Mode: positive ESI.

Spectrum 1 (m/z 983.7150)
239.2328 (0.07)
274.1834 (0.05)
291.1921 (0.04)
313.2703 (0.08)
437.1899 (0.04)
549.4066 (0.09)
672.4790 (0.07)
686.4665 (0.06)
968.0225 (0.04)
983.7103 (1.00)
The ion is C57H100NaO11+. This scan alone may not settle the call. Eluted at 11.1 min.

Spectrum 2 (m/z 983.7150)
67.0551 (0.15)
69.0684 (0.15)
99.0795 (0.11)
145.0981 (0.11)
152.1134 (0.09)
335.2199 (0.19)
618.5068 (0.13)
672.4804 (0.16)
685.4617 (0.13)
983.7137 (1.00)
Ion C57H100NaO11+, likely [M+Na]+ of C57H100O11; structure open. This scan alone may not settle the call. Eluted at 11.1 min.
Fragment ions: 983.7137: precursor; 685.4617: C39H66NaO8+; 99.0795: C6H11O+; 67.0551: C5H7+

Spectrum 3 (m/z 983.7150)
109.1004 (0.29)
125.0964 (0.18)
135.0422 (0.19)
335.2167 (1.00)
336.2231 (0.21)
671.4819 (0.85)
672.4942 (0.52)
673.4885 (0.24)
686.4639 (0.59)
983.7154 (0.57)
The ion is C57H100NaO11+. This scan alone may not settle the call. Eluted at 11.1 min.
Fragment ions: 983.7154: precursor; 671.4819: C39H68NaO7+; 135.0422: C6H8NaO2+; 125.0964: C8H13O+; 109.1004: C8H13+

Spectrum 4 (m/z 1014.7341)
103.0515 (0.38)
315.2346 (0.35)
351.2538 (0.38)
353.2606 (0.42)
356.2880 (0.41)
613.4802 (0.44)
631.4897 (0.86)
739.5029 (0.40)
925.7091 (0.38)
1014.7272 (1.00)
Unknown. Eluted at 11.1 min.

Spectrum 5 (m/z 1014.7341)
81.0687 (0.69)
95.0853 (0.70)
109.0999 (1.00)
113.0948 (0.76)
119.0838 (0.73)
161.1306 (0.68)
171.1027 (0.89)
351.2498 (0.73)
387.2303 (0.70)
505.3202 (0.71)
Small ions: 95.0853 C7H11+. Eluted at 11.2 min.

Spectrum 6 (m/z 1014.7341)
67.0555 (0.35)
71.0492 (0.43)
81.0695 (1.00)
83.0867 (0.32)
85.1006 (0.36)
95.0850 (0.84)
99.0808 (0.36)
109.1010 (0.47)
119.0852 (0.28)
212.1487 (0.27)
Small ions: 119.0852 C9H11+, 109.1010 C8H13+, 99.0808 C6H11O+, 95.0850 C7H11+, 85.1006 C6H13+, 81.0695 C6H9+, 71.0492 C4H7O+. Eluted at 11.2 min.

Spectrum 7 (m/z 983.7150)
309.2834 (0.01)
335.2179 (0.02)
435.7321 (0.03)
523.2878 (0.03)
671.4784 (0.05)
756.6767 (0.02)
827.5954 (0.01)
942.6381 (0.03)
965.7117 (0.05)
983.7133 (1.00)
The ion is C57H100NaO11+. This scan alone may not settle the call. Eluted at 11.2 min.

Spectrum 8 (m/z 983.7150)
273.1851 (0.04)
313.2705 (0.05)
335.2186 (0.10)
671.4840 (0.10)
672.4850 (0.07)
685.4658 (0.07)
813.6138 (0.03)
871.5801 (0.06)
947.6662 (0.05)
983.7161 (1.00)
The ion is C57H100NaO11+. This scan alone may not settle the call. Eluted at 11.2 min.

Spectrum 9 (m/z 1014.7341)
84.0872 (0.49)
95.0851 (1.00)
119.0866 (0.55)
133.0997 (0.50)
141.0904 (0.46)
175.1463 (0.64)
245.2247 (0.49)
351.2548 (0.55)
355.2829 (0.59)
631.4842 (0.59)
Small ions: 95.0851 C7H11+. Eluted at 11.2 min.

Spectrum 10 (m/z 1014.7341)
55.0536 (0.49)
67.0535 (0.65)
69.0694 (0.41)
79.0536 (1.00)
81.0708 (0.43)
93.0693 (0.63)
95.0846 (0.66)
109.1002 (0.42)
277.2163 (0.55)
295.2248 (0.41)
Small ions: 95.0846 C7H11+, 93.0693 C7H9+, 79.0536 C6H7+, 69.0694 C5H9+, 67.0535 C5H7+, 55.0536 C4H7+. Eluted at 11.2 min.

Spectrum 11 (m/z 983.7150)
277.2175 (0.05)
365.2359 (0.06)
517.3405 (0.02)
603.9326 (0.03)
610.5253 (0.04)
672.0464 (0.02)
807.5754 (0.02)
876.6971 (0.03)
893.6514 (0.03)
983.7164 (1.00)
The ion is C57H100NaO11+. This scan alone may not settle the call. Eluted at 11.2 min.

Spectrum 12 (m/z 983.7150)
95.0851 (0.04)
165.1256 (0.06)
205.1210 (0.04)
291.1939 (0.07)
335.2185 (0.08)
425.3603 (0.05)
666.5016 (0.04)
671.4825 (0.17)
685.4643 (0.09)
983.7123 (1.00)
Ion C57H100NaO11+, likely [M+Na]+ of C57H100O11; structure open. This scan alone may not settle the call. Eluted at 11.2 min.
Fragment ions: 983.7123: precursor; 671.4825: C39H68NaO7+; 335.2185: C18H32NaO4+; 205.1210: C13H17O2+; 165.1256: C9H18NaO+; 95.0851: C7H11+

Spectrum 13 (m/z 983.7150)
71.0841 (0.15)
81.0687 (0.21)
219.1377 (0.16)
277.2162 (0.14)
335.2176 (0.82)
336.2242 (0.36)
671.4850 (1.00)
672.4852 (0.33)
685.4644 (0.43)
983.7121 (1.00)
Ion C57H100NaO11+, likely [M+Na]+ of C57H100O11; structure open. Eluted at 11.2 min.
Fragment ions: 983.7121: precursor; 335.2176: C18H32NaO4+; 277.2162: C18H29O2+; 219.1377: C14H19O2+

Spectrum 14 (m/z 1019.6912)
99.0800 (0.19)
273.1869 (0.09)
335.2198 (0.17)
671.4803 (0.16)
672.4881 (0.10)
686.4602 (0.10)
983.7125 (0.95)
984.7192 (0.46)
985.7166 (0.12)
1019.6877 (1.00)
Precursor loses HCl to 983.7125. Eluted at 11.2 min.

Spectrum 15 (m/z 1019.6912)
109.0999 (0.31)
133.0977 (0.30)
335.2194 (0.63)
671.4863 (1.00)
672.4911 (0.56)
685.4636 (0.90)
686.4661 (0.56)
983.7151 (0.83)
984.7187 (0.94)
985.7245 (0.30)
Precursor loses HCl to 983.7151. Eluted at 11.2 min.

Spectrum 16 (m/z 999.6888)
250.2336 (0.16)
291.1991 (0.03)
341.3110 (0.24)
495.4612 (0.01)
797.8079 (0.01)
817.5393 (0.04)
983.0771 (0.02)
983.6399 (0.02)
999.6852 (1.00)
Tentative composition C60H96NaO10+. This scan alone may not settle the call. Eluted at 11.2 min.

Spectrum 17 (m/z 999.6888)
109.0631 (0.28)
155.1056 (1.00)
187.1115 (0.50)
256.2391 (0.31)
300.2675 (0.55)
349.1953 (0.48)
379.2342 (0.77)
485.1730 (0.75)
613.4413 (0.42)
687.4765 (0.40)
Tentative composition C60H96NaO10+. This scan alone may not settle the call. Eluted at 11.2 min.
Fragment ions: 687.4765: C39H68NaO8+; 613.4413: C36H62NaO6+; 379.2342: C18H35O8+; 349.1953: C27H25+; 187.1115: C13H15O+; 155.1056: C9H15O2+; 109.0631: C5H10NaO+

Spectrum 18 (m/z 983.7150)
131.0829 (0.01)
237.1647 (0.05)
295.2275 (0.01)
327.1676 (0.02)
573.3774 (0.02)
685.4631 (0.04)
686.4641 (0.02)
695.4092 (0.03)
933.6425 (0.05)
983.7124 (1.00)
Ion C57H100NaO11+, likely [M+Na]+ of C57H100O11; structure open. Class: Glycerolipids. This scan alone may not settle the call. Eluted at 11.2 min.
Fragment ions: 983.7124: precursor; 295.2275: C18H31O3+; 237.1647: C18H21+

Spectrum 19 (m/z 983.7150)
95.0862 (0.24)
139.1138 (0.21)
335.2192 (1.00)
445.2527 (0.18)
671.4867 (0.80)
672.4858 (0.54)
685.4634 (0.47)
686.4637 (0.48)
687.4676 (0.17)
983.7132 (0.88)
Ion C57H100NaO11+, likely [M+Na]+ of C57H100O11; structure open. Eluted at 11.2 min.
Fragment ions: 983.7132: precursor; 445.2527: C33H33O+; 335.2192: C18H32NaO4+; 95.0862: C7H11+

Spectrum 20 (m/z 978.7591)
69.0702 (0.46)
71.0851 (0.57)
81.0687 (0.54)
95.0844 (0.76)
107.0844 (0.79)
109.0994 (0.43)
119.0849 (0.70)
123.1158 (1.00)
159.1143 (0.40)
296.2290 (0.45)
The ion is C57H104NO11+. Another ion of the same compound would help confirm this. Eluted at 11.2 min.

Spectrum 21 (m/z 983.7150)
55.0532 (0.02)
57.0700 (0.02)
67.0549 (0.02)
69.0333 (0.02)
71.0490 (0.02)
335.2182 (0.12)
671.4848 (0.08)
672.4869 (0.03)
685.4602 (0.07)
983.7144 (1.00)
Ion C57H100NaO11+, likely [M+Na]+ of C57H100O11; structure open. Eluted at 11.2 min.
Fragment ions: 983.7144: precursor; 335.2182: C18H32NaO4+; 71.0490: C4H7O+; 69.0333: C4H5O+; 67.0549: C5H7+; 57.0700: C4H9+; 55.0532: C4H7+

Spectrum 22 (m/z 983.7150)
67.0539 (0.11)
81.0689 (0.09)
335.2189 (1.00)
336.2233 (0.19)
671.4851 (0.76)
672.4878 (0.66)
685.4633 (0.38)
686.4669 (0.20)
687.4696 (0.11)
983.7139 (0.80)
Ion C57H100NaO11+, likely [M+Na]+ of C57H100O11; structure open. Class: Glycerolipids. Eluted at 11.2 min.
Fragment ions: 983.7139: precursor; 335.2189: C18H32NaO4+; 81.0689: C6H9+; 67.0539: C5H7+

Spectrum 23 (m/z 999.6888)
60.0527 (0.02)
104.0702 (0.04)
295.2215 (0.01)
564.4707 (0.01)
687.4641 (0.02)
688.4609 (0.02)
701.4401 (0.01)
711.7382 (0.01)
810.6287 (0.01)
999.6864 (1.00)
Tentative composition C60H96NaO10+. This scan alone may not settle the call. Eluted at 11.2 min.

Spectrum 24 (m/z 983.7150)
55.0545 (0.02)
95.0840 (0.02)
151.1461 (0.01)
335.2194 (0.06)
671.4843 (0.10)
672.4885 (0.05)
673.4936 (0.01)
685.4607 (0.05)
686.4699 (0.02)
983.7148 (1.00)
Ion C57H100NaO11+, likely [M+Na]+ of C57H100O11; structure open. Class: Glycerolipids. Eluted at 11.2 min.
Fragment ions: 983.7148: precursor; 686.4699: C39H67NaO8+•; 685.4607: C39H66NaO8+; 335.2194: C18H32NaO4+; 55.0545: C4H7+

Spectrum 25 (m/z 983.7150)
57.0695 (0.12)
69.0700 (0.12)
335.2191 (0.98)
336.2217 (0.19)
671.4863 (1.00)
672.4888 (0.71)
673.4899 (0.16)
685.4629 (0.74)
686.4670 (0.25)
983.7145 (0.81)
Ion C57H100NaO11+, likely [M+Na]+ of C57H100O11; structure open. Eluted at 11.2 min.
Fragment ions: 983.7145: precursor; 685.4629: C39H66NaO8+; 335.2191: C18H32NaO4+; 69.0700: C5H9+; 57.0695: C4H9+

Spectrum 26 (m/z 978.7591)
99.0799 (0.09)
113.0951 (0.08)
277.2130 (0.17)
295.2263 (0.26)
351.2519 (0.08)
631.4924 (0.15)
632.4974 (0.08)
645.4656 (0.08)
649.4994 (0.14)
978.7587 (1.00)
Tentative composition C57H104NO11+. Eluted at 11.2 min.
Fragment ions: 978.7587: precursor; 632.4974: C39H68O6+•; 631.4924: C39H67O6+; 351.2519: C21H35O4+; 295.2263: C18H31O3+; 113.0951: C7H13O+; 99.0799: C6H11O+

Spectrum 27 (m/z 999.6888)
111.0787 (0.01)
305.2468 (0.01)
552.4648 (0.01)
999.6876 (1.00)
Tentative composition C60H96NaO10+. Eluted at 11.2 min.
Fragment ions: 999.6876: precursor; 305.2468: C20H33O2+; 111.0787: C5H12NaO+

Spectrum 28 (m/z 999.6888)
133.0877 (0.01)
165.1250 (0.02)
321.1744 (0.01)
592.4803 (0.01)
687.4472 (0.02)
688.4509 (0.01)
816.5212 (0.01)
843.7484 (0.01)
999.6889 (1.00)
Tentative composition C60H96NaO10+. This scan alone may not settle the call. Eluted at 11.3 min.
Fragment ions: 999.6889: precursor; 592.4803: C38H65NaO3+•; 165.1250: C9H18NaO+

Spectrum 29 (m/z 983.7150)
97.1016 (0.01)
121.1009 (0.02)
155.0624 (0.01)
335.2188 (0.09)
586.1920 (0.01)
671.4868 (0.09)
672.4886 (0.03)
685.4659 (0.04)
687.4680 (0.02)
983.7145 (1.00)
Ion C57H100NaO11+, likely [M+Na]+ of C57H100O11; structure open. Eluted at 11.3 min.
Fragment ions: 983.7145: precursor; 335.2188: C18H32NaO4+; 121.1009: C9H13+; 97.1016: C7H13+

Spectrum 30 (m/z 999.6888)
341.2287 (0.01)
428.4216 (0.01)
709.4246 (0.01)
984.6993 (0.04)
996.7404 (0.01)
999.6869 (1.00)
Tentative composition C60H96NaO10+. Eluted at 11.3 min.

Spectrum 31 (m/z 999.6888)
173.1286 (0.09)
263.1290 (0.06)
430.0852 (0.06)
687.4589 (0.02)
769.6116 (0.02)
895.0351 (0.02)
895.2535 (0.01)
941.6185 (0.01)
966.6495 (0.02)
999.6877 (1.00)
Tentative composition C60H96NaO10+. This scan alone may not settle the call. Eluted at 11.3 min.
Fragment ions: 999.6877: precursor; 263.1290: C15H19O4+

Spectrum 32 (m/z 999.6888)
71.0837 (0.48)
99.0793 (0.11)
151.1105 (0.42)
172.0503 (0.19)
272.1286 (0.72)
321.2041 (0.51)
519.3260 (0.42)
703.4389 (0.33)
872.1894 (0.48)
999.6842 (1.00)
Tentative composition C60H96NaO10+. This scan alone may not settle the call. Eluted at 11.3 min.

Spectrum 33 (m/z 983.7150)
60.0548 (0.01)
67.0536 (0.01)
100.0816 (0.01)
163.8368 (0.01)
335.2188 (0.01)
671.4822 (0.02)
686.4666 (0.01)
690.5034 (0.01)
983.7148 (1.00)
Ion C57H100NaO11+, likely [M+Na]+ of C57H100O11; structure open. This scan alone may not settle the call. Eluted at 11.3 min.
Fragment ions: 983.7148: precursor; 671.4822: C39H68NaO7+; 335.2188: C18H32NaO4+; 67.0536: C5H7+

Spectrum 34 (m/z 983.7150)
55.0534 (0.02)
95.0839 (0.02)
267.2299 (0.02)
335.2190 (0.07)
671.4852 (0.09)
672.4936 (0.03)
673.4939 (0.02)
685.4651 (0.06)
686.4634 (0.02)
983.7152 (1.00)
Ion C57H100NaO11+, likely [M+Na]+ of C57H100O11; structure open. Class: Glycerolipids. Eluted at 11.3 min.
Fragment ions: 983.7152: precursor; 686.4634: C37H66O11+•; 335.2190: C18H32NaO4+; 267.2299: C15H32NaO2+; 55.0534: C4H7+

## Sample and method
Species: Tunicata
Mass spectrometer: 6545 Q-TOF LC/MS
Preparation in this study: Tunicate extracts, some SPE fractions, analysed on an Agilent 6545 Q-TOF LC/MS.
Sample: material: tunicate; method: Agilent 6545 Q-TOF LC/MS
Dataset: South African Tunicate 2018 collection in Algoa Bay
